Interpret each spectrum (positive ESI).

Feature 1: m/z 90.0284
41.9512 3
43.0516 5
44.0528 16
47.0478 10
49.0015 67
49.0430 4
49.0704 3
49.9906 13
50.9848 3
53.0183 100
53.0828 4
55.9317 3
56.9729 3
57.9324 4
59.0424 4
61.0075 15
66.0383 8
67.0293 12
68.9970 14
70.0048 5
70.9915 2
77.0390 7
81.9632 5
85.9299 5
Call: No formula scored well. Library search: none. Retention 1053 s.

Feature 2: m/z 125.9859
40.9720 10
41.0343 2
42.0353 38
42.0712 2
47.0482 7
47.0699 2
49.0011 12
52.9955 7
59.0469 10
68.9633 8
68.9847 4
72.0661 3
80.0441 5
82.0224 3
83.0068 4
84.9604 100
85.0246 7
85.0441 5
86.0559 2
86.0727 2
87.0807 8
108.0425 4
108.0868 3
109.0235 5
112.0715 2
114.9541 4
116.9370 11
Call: No formula scored well. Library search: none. Retention 1128 s.

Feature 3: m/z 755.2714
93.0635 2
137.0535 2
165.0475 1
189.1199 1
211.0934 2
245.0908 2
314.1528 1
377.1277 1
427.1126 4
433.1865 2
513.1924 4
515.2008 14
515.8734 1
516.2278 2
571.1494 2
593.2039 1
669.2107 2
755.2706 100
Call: No formula scored well. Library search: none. Retention 1415 s.

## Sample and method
Organism or sample type: Fraxinus excelsior
MS platform: 6520 Q-TOF LC/MS (Agilent)
Genotype: tree genotype I
Extract: 80% methanol
Material: leaf
Health: high susceptibility to ash dieback
Study: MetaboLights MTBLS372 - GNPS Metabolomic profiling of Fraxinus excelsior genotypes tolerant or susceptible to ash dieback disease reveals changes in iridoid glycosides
Keywords: Fraxinus excelsior
